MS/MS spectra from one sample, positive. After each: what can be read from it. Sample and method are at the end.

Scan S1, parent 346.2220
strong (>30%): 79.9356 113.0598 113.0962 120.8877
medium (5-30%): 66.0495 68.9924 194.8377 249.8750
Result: Ion formula C17H32NO6+; adduct and structure open. A better scan would help confirm this. Much of the strong signal is not assigned to this ion. The spectrum may be mixed. Eluted at 1.0 min. Energy setting: 30.

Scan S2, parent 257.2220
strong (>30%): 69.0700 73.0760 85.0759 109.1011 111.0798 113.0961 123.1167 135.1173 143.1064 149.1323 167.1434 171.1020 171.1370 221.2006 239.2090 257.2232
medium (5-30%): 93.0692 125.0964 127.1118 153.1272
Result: Neutral losses: 2 H2O to 221.2006. Candidate ion formulas, none certain: C14H29N2O2+ (62% of fragment height). If right, neutral C14H28N2O2, [M+H]+. Assuming C14H29N2O2+: assigned ions: 221.2006 C14H25N2+, 171.1370 C10H19O2+, 167.1434 C11H19O+, 153.1272 C10H17O+, 149.1323 C11H17+, 143.1064 C8H15O2+, 135.1173 C10H15+, 127.1118 C8H15O+, 125.0964 C8H13O+, 123.1167 C9H15+, 113.0961 C7H13O+, 111.0798 C7H11O+, 109.1011 C8H13+, 93.0692 C7H9+, 85.0759 C4H9N2+, 73.0760 C3H9N2+, 69.0700 C5H9+. The spectrum may be mixed. Eluted at 1.0 min. Energy setting: 30.

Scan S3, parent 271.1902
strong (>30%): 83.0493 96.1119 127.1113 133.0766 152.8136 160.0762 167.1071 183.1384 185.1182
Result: Ion formula C15H27O4+; adduct and structure open. Another ion of the same compound would help confirm this. Eluted at 1.0 min. Energy setting: 30.

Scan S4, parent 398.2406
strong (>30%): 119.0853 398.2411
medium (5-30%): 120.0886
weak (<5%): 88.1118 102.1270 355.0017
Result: Best ion formula, uncertain: C21H33N3NaO3+. Another ion of the same compound would help confirm this. Estimated probability 0.63. The spectrum may be mixed. Eluted at 1.0 min. Energy setting: 30.
Annotated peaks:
  398.2411 = precursor
  119.0853 = C9H11+
  102.1270 = C6H16N+
  88.1118 = C5H14N+

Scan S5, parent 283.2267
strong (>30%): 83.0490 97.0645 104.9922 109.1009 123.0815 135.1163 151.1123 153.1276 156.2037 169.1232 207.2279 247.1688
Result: Best ion formula, uncertain: C17H31O3+. Estimated probability 0.68. The spectrum may be mixed. Eluted at 1.0 min. Energy setting: 30.
Structure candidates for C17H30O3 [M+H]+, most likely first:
  CC1CC2(C)COC1C(C)C21OC(C)C(C)C(O)C1C, p=0.06
  ethyl (E)-3,7-dimethyl-9-(oxolan-2-yl)non-2-enoate, CCOC(=O)C=C(C)CCCC(C)CCC1CCCO1, p=0.03
  none of these, p=0.91
Annotated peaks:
  153.1276 = C10H17O+
  151.1123 = C10H15O+
  135.1163 = C10H15+
  109.1009 = C8H13+
  97.0645 = C6H9O+
  83.0490 = C5H7O+

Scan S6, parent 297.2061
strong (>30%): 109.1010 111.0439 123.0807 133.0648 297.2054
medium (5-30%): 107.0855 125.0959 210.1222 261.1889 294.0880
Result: Best ion formula, uncertain: C17H29O4+. A better scan would help confirm this. Estimated probability 0.79. The spectrum may be mixed. Eluted at 1.0 min. Energy setting: 30.
Annotated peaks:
  297.2054 = precursor
  133.0648 = C9H9O+
  125.0959 = C8H13O+
  123.0807 = C8H11O+
  111.0439 = C6H7O2+
  109.1010 = C8H13+
  107.0855 = C8H11+

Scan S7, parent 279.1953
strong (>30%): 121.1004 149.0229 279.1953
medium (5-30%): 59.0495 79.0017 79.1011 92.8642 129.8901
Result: Best ion formula, uncertain: C17H27O3+. The spectrum may be mixed. Eluted at 1.0 min. Energy setting: 30.

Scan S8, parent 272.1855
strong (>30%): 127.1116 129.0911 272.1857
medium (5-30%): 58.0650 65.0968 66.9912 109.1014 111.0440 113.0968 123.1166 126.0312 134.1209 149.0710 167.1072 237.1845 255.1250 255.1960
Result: Low-mass fragments fit 129.0911 C7H13O2+, 127.1116 C8H15O+, 123.1166 C9H15+, 111.0440 C6H7O2+, 109.1014 C8H13+, 58.0650 C3H8N+. The spectrum may be mixed. Eluted at 1.0 min. Energy setting: 30.

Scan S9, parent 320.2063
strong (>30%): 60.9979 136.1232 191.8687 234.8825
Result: Best ion formula, uncertain: C15H30NO6+. A better scan would help confirm this. Much of the strong signal is not assigned to this ion. Eluted at 1.0 min. Energy setting: 30.

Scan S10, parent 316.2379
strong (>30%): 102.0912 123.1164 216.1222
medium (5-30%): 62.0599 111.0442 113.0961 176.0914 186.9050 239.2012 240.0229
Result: Low-mass fragments fit 123.1164 C9H15+, 113.0961 C7H13O+, 111.0442 C6H7O2+, 102.0912 C5H12NO+, 62.0599 C2H8NO+. The spectrum may be mixed. Eluted at 1.0 min. Energy setting: 30.

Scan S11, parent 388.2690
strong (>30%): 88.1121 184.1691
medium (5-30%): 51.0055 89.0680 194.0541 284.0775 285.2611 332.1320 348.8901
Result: Low-mass fragments fit 88.1121 C5H14N+. Candidate ion formulas, none certain: C20H38NO6+ (41% of fragment height). The spectrum may be mixed. Eluted at 1.0 min. Energy setting: 30.

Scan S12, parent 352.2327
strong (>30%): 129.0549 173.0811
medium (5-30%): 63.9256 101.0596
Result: Tentatively 6-[2-[2-(2-butoxyethoxy)ethoxy]ethoxy]-6-oxohexanoic acid, CCCCOCCOCCOCCOC(=O)CCCCC(=O)O (C16H30O7, [M+NH4]+). Class: Carboxylic acids and derivatives. Estimated probability 0.63. Eluted at 1.0 min. Energy setting: 30.
Structure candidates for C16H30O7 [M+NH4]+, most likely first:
  6-[2-[2-(2-butoxyethoxy)ethoxy]ethoxy]-6-oxohexanoic acid, CCCCOCCOCCOCCOC(=O)CCCCC(=O)O, p=0.63
  none of these, p=0.37
Annotated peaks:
  173.0811 = C8H13O4+
  129.0549 = C6H9O3+
  101.0596 = C5H9O2+

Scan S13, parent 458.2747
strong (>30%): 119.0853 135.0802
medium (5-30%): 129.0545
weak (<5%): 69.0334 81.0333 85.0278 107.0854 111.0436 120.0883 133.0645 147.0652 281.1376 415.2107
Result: Candidate ion formulas, none certain: C23H40NO8+ (91% of fragment height). Assuming C23H40NO8+: peaks explained: 135.0802 C9H11O+, 129.0545 C6H9O3+, 119.0853 C9H11+. The spectrum may be mixed. Eluted at 1.1 min. Energy setting: 30.

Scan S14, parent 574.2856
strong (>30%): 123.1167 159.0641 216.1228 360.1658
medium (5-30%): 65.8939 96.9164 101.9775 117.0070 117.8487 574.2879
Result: Best ion formula, uncertain: C27H44NO12+. A better scan would help confirm this. Estimated probability 0.76. Eluted at 1.1 min. Energy setting: 30.
Annotated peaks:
  574.2879 = precursor
  216.1228 = C10H18NO4+
  159.0641 = C7H11O4+
  123.1167 = C9H15+

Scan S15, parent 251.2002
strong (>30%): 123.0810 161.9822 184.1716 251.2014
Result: Ion formula C16H27O2+; adduct and structure open. A better scan would help confirm this. Eluted at 1.1 min. Energy setting: 30.

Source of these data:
Organism or sample type: Caenorhabditis elegans
Instrument: Thermo Orbitrap ID-X Tribrid
Medium: NGM plates with OP50, 51 mM NaCl
Genotype: osm-8(dr170) mutant
Time: day 1 adult
Material: whole worms (day 1 adults)
Method: positive mode lipidomics, C18
Run details: sample source: C.Elegans tissue
Project: Soma to neuron communication links stress adaptation to stress avoidance behavior
